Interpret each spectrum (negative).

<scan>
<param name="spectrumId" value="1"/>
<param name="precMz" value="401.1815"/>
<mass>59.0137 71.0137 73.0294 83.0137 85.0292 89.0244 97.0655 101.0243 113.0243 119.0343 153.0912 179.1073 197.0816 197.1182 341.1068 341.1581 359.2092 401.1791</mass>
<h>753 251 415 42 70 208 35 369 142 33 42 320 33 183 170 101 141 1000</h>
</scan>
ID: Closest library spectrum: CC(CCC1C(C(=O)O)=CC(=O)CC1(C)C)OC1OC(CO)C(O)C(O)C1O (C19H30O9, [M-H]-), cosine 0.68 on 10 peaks; too weak to name it. No formula scored well. Low-mass fragments fit 113.0243 C5H5O3-, 101.0243 C4H5O3-, 89.0244 C3H5O3-, 85.0292 C4H5O2-, 83.0137 C4H3O2-, 73.0294 C3H5O2-, 71.0137 C3H3O2-, 59.0137 C2H3O2-. CE 27.5.

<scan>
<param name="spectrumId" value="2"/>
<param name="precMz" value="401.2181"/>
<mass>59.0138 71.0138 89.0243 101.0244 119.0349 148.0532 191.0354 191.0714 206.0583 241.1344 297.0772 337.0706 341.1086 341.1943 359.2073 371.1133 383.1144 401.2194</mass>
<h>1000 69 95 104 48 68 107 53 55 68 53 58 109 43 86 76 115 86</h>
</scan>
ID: C20H33O8-; most likely C20H34O8 as [M-H]-. No structure assigned. CE 27.5.
Fragment ions: 59.0138 C2H3O2-; 71.0138 C3H3O2-; 89.0243 C3H5O3-; 101.0244 C4H5O3-; 119.0349 C4H7O4-; 191.0354 C10H7O4-; 191.0714 C11H11O3-; 359.2073 C18H31O7-; 401.2194 C20H33O8- (precursor)

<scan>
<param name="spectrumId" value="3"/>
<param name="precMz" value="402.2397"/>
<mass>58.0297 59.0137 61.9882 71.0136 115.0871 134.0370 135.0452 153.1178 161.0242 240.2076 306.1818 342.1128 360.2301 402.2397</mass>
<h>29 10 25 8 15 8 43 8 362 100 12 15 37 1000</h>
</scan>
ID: Best ion formula, uncertain: C22H32N3O4-. CE 27.5.
Fragment ions: 58.0297 C2H4NO-; 115.0871 C5H11N2O-; 135.0452 C8H7O2-; 161.0242 C9H5O3-; 240.2076 C13H26N3O-; 360.2301 C20H30N3O3-; 402.2397 C22H32N3O4- (precursor)

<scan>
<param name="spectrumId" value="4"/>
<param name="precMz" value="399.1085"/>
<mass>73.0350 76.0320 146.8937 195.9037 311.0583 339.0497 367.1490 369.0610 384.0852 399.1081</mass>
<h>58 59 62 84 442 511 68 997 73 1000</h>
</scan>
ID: C21H19O8-; most likely C21H20O8 as [M-H]-. No structure assigned. CE 27.5.
Candidates for C21H20O8 [M-H]-, with the chance of each: COc1cc(OC)c2c(=O)c3c(O)c4c(c(OC)c3oc2c1O)OC(C)(C)C=C4: 19%; COc1c2c(c(O)c3c(=O)c4c(OC)c(O)ccc4oc13)C1CCCC(C)(O2)O1: 8%; COc1c(O)c(OC)c2oc3cc4c(c(O)c3c(=O)c2c1OC)C=CC(C)(C)O4: 6%; not listed: 67%
Fragment ions: 369.0610 C19H13O8-; 399.1081 C21H19O8- (precursor)

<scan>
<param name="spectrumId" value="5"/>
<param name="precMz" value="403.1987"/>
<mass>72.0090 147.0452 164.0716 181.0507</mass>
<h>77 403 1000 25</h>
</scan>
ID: C20H27N4O5-; most likely C20H28N4O5 as [M-H]-. No structure assigned. CE 27.5.
Candidates for C20H28N4O5 [M-H]-, with the chance of each: CC(N)C(=O)NC(C)C(=O)N1CCCC1C(=O)NC(Cc1ccccc1)C(=O)O (in silico): 10%; not listed: 90%
Fragment ions: 72.0090 C2H2NO2-; 147.0452 C9H7O2-; 164.0716 C9H10NO2-

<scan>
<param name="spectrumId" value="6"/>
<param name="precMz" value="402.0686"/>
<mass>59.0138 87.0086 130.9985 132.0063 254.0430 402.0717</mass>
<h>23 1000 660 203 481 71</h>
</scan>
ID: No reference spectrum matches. Tentative formulas, best first: C15H16NO12- (91% of fragment height). The first would be C15H17NO12 as [M-H]-. If C15H16NO12-: fragments: 130.9985 C4H3O5-, 87.0086 C3H3O3-. CE 27.5.

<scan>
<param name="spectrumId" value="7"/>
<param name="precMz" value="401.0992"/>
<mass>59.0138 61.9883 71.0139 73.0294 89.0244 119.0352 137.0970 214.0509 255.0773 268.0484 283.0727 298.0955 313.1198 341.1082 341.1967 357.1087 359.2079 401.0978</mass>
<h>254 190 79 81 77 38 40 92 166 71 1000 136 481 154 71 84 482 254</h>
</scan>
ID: Best ion formula, uncertain: C19H17N2O8-. CE 27.5.
Fragment ions: 59.0138 C2H3O2-; 71.0139 C3H3O2-; 73.0294 C3H5O2-; 89.0244 C3H5O3-; 214.0509 C12H8NO3-; 255.0773 C14H11N2O3-; 283.0727 C15H11N2O4-; 298.0955 C16H14N2O4-•; 313.1198 C17H17N2O4-; 357.1087 C18H17N2O6-; 401.0978 C19H17N2O8- (precursor)

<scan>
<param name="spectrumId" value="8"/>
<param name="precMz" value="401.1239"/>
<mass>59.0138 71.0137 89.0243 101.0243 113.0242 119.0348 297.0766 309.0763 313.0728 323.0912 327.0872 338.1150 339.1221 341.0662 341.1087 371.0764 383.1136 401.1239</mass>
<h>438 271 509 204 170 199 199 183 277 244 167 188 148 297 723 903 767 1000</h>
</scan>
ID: Composition C21H21O8-; not identified further. CE 27.5.
Fragment ions: 59.0138 C2H3O2-; 71.0137 C3H3O2-; 89.0243 C3H5O3-; 101.0243 C4H5O3-; 113.0242 C5H5O3-; 119.0348 C4H7O4-; 297.0766 C17H13O5-; 309.0763 C18H13O5-; 313.0728 C17H13O6-; 327.0872 C18H15O6-; 341.0662 C18H13O7-; 383.1136 C21H19O7-; 401.1239 C21H21O8- (precursor)

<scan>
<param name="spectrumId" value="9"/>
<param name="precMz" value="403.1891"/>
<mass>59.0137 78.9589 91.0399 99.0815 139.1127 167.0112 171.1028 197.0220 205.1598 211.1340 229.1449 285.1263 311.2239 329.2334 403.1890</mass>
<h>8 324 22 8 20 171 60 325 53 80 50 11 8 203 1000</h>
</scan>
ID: Best ion formula, uncertain: C19H32O7P-. CE 27.5.
Candidates for C19H33O7P [M-H]-, with the chance of each: CC(C)(C)c1ccc(OCC(CO)(CO)COP(=O)(O)O)c(C(C)(C)C)c1: 14%; not listed: 86%
Fragment ions: 78.9589 O3P-; 91.0399 C3H7O3-; 139.1127 C9H15O-; 167.0112 C4H8O5P-; 171.1028 C9H15O3-; 197.0220 C5H10O6P-; 205.1598 C14H21O-; 211.1340 C12H19O3-; 229.1449 C12H21O4-; 403.1890 C19H32O7P- (precursor)

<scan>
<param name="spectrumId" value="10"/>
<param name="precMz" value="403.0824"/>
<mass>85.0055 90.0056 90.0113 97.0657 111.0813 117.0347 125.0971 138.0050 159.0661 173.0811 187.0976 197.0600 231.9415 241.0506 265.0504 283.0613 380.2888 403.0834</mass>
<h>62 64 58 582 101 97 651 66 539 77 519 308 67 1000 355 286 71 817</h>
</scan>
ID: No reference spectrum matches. Tentative formulas, best first: C15H19N2O9S- (82% of fragment height). Low-mass fragments fit 125.0971 C8H13O-, 111.0813 C7H11O-, 97.0657 C6H9O-. CE 27.5.

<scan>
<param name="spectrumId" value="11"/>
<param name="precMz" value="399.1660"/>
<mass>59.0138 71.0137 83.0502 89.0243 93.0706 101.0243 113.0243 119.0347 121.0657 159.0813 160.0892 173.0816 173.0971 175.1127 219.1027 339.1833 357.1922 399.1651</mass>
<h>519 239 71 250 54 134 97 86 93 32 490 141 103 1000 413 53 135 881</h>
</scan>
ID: Tentatively Hexose +, CC1=CC(=O)CC(C)(C)C1(O)C=CC(=O)COC1OC(CO)C(O)C(O)C1O or a related isomer (C19H28O9, [M-H]-). CE 27.5.
Candidates for C19H28O9 [M-H]-, with the chance of each: Hexose +, CC1=CC(=O)CC(C)(C)C1(O)C=CC(=O)COC1OC(CO)C(O)C(O)C1O: 10%; not listed: 90%
Fragment ions: 59.0138 C2H3O2-; 71.0137 C3H3O2-; 83.0502 C5H7O-; 89.0243 C3H5O3-; 93.0706 C7H9-; 101.0243 C4H5O3-; 113.0243 C5H5O3-; 119.0347 C4H7O4-; 121.0657 C8H9O-; 160.0892 C11H12O-•; 173.0816 C8H13O4-; 173.0971 C12H13O-; 175.1127 C12H15O-; 219.1027 C13H15O3-; 399.1651 C19H27O9- (precursor)

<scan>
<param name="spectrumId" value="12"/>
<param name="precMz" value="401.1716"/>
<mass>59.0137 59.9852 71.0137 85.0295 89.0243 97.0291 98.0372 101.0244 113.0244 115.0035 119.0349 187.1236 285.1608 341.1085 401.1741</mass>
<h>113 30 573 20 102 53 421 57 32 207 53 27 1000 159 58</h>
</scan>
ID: Best ion formula, uncertain: C21H25N2O6-. CE 27.5.
Fragment ions: 59.0137 C2H3O2-; 71.0137 C3H3O2-; 89.0243 C3H5O3-; 97.0291 C5H5O2-; 101.0244 C4H5O3-; 115.0035 C4H3O4-; 119.0349 C4H7O4-; 285.1608 C17H21N2O2-; 401.1741 C21H25N2O6- (precursor)

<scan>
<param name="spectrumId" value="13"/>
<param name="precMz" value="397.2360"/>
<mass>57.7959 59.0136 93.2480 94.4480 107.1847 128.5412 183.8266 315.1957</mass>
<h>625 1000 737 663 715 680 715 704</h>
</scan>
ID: Best ion formula, uncertain: C18H38O7P-. Much of the strong signal is not assigned to this ion. CE 27.5.

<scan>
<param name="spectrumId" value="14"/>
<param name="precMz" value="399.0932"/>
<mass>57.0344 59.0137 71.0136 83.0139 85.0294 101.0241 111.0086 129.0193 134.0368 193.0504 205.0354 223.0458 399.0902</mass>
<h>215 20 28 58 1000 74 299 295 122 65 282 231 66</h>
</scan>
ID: Tentatively COc1cc(C=CC(=O)OC(C(=O)O)C(O)C(OC)C(O)C(=O)O)ccc1O or a related isomer (C17H20O11, [M-H]-). CE 27.5.
Candidates for C17H20O11 [M-H]-, with the chance of each: COc1cc(C=CC(=O)OC(C(=O)O)C(O)C(OC)C(O)C(=O)O)ccc1O: 23%; not listed: 77%
Fragment ions: 57.0344 C3H5O-; 83.0139 C4H3O2-; 85.0294 C4H5O2-; 101.0241 C4H5O3-; 111.0086 C5H3O3-; 129.0193 C5H5O4-; 134.0368 C8H6O2-•; 193.0504 C10H9O4-; 205.0354 C7H9O7-; 223.0458 C7H11O8-; 399.0902 C17H19O11- (precursor)

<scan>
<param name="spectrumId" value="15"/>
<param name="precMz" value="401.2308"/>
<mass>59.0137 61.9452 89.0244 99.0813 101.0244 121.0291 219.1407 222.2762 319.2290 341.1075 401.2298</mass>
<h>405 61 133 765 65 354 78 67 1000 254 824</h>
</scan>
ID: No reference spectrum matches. Tentative formulas, best first: C22H32F3O3- (68% of fragment height). Low-mass fragments fit 101.0244 C4H5O3-, 99.0813 C6H11O-, 89.0244 C3H5O3-, 59.0137 C2H3O2-. CE 27.5.

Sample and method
Species named by the depositors: Selaginella moellendorffii
Mass spectrometer: Q Exactive
Project: Reference metabolome of Selaginella moellendorffii, several tissues, redundant spectra removed
